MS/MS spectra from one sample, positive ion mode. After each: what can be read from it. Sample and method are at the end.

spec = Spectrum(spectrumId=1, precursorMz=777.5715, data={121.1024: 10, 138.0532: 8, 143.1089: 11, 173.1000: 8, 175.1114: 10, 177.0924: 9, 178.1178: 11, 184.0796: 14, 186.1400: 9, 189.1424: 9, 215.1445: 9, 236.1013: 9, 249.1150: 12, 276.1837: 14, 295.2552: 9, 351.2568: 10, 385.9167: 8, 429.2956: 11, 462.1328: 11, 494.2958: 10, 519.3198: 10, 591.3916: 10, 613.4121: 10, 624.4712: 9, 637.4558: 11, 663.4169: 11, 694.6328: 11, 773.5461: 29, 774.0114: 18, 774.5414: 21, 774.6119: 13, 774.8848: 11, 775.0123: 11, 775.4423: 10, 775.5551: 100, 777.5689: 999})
Ion formula probably C40H82NaO12+. Another ion of the same compound would help confirm this. Retention time: 8.2 min.

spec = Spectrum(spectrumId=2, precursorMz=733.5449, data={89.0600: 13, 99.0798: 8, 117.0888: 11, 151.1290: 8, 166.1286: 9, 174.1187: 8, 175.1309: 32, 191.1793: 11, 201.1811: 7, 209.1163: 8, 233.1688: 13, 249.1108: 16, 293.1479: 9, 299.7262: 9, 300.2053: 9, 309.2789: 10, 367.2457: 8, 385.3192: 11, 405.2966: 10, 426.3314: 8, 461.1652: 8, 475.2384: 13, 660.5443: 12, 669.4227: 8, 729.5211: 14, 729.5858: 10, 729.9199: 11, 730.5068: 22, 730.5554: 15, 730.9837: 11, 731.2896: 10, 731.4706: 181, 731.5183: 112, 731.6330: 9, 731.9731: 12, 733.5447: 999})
Ion formula probably C38H78NaO11+. Another ion of the same compound would help confirm this. Retention time: 8.2 min.

spec = Spectrum(spectrumId=3, precursorMz=338.3419, data={79.0526: 14, 83.0837: 37, 85.1028: 16, 95.0853: (42, "C7H11+"), 96.0893: 15, 97.0634: 14, 97.1018: (51, "C7H13+"), 99.0787: 14, 100.0727: 12, 111.0815: 26, 111.1134: 26, 114.0902: (18, "C6H12NO+"), 121.1033: 15, 125.0966: (17, "C8H13O+"), 128.1017: 16, 135.1192: 43, 139.1101: 27, 142.1242: 19, 149.1323: (34, "C11H17+"), 151.1502: 18, 163.1454: 18, 181.1585: (16, "C12H21O+"), 184.1713: 16, 191.1820: 15, 195.1752: 22, 198.1844: (25, "C12H24NO+"), 212.1984: 13, 240.2341: 17, 254.2437: 19, 255.2554: 12, 282.2789: (15, "C18H36NO+"), 303.3028: (63, "C22H39+"), 321.3148: (147, "C22H41O+"), 322.3194: 42, 336.1854: 18, 338.3410: (999, "C22H44NO+ precursor")})
Likely the lipid FA 22:1 amide (C22H43NO, [M+H]+). This scan alone may not settle the call. Retention time: 8.2 min.

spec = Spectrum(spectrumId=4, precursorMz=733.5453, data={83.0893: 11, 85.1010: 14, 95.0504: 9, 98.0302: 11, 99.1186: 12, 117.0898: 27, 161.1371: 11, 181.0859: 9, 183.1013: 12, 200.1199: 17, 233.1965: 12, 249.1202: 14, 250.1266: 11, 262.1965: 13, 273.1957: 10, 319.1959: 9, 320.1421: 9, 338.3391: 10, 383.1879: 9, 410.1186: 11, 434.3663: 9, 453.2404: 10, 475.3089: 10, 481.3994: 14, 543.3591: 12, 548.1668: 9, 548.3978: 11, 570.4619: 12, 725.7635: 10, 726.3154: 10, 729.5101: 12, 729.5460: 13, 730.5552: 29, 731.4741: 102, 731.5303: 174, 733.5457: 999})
Ion formula probably C38H78NaO11+. Another ion of the same compound would help confirm this. Retention time: 8.2 min.

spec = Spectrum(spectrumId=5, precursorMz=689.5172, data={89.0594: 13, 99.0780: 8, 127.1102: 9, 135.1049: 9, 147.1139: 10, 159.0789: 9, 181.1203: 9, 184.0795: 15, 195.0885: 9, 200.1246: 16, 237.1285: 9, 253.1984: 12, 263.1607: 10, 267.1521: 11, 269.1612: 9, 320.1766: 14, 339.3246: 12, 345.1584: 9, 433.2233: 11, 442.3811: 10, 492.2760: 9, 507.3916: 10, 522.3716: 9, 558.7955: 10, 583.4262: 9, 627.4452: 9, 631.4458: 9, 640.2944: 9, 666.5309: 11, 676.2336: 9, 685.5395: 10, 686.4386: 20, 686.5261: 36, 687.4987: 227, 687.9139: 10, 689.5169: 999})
Ion formula probably C36H74NaO10+. Another ion of the same compound would help confirm this. Retention time: 8.3 min.

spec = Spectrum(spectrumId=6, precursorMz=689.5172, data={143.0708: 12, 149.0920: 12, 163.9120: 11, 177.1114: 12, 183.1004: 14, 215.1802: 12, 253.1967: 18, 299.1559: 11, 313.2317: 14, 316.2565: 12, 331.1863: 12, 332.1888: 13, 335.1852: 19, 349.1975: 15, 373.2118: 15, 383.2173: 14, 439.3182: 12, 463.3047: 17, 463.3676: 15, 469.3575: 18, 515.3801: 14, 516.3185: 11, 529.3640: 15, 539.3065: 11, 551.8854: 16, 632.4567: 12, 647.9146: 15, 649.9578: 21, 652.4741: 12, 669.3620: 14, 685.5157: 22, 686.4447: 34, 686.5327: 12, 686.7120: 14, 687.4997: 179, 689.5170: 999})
Ion formula probably C36H74NaO10+. Another ion of the same compound would help confirm this. Retention time: 8.3 min.

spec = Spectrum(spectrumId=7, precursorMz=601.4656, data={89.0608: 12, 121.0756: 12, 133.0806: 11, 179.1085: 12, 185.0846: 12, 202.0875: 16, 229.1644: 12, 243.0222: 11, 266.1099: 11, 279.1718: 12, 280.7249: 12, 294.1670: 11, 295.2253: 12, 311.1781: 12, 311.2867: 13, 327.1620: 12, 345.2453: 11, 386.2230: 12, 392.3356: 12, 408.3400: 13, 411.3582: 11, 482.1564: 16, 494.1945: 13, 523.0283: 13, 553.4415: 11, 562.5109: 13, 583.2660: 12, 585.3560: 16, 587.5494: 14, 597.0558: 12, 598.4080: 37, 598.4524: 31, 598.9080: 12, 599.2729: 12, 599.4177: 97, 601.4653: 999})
Ion formula probably C32H66NaO8+. Another ion of the same compound would help confirm this. Retention time: 8.3 min.

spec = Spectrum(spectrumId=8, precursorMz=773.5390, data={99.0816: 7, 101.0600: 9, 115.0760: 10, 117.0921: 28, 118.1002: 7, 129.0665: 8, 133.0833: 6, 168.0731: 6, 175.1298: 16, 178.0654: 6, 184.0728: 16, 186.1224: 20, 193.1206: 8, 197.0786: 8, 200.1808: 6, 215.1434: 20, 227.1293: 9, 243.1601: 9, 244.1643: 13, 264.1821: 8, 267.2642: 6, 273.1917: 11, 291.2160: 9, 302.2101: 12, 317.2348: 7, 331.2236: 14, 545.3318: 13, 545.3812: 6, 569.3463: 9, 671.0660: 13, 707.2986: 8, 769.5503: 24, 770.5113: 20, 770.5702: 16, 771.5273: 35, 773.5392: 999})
Low-mass fragments fit 115.0760 C6H11O2+, 101.0600 C5H9O2+. No formula scored well. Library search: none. Retention time: 8.3 min.

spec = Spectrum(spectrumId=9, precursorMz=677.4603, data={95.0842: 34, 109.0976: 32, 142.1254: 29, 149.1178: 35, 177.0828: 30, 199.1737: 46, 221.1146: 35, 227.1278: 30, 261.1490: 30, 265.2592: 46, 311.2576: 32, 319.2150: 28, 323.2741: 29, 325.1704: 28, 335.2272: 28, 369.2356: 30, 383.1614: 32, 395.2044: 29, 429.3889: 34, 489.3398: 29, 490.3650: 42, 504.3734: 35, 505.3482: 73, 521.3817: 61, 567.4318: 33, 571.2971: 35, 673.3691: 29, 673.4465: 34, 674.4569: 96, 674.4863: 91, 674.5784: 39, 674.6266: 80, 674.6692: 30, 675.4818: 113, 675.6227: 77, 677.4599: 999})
Ion formula probably C37H66NaO9+. Retention time: 8.4 min.

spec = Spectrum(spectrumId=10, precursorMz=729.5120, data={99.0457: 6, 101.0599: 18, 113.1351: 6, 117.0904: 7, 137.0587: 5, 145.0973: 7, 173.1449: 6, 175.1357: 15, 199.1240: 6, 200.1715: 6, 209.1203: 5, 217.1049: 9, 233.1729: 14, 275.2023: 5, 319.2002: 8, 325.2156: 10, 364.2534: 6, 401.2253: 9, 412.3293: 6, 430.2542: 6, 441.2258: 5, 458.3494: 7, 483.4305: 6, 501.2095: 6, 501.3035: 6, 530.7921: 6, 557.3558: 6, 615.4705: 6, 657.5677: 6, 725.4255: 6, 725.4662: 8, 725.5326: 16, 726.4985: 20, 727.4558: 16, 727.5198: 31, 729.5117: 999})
Low-mass fragments fit 145.0973 C6H13N2O2+, 101.0599 C5H9O2+. No formula scored well. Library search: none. Retention time: 8.4 min.

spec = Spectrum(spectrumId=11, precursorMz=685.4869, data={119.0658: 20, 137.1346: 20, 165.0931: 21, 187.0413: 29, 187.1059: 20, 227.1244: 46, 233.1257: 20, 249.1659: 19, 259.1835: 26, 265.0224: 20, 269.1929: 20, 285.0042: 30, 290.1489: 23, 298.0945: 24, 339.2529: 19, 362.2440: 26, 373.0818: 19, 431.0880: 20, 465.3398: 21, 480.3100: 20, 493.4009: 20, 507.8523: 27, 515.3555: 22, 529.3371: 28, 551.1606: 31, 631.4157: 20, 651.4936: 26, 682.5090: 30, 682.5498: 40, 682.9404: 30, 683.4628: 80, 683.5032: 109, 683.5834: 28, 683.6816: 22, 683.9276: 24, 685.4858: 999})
Ion formula probably C38H69O10+. This scan alone may not settle the call. Retention time: 8.4 min.

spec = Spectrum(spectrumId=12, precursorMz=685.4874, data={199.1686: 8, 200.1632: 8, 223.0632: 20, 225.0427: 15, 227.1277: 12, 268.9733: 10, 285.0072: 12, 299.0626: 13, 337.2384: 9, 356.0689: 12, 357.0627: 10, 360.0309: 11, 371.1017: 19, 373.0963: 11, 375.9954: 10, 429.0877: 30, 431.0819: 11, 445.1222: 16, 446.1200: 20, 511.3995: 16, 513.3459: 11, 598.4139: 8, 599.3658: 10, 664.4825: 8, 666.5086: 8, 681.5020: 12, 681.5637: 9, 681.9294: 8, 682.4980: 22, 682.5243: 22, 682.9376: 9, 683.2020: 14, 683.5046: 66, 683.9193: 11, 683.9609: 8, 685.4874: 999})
Ion formula probably C38H69O10+. This scan alone may not settle the call. Retention time: 8.4 min.

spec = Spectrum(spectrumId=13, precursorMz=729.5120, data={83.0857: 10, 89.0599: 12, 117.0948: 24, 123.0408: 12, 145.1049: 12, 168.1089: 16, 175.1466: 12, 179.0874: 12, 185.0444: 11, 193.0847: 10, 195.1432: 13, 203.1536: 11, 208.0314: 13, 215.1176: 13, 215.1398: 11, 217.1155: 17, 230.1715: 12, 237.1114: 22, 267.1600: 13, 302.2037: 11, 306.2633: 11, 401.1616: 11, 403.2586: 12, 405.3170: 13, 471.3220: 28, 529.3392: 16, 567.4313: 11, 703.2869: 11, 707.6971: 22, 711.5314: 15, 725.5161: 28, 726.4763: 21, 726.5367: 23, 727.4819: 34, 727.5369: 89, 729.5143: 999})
Low-mass fragments fit 89.0599 C4H9O2+, 83.0857 C6H11+. No formula scored well. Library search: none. Retention time: 8.4 min.

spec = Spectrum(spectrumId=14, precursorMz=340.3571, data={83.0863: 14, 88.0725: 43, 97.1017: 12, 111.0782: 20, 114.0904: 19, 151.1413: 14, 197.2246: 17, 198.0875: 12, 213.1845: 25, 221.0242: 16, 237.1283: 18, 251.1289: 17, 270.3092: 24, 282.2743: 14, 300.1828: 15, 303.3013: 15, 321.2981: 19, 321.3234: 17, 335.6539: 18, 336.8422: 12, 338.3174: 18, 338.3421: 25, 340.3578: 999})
Composition C22H46NO+; not identified further. This scan alone may not settle the call. Retention time: 8.4 min.

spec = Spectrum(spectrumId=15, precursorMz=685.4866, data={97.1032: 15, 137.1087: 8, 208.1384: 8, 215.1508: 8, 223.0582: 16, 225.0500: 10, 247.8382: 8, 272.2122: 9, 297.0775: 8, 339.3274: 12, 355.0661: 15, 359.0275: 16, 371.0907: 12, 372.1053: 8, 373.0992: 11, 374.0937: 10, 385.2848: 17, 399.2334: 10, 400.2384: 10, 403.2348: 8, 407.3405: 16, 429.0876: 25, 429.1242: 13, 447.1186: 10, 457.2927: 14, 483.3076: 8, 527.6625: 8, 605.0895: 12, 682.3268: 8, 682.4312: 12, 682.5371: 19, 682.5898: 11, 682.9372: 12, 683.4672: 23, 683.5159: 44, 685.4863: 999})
Ion formula probably C38H69O10+. This scan alone may not settle the call. Retention time: 8.4 min.
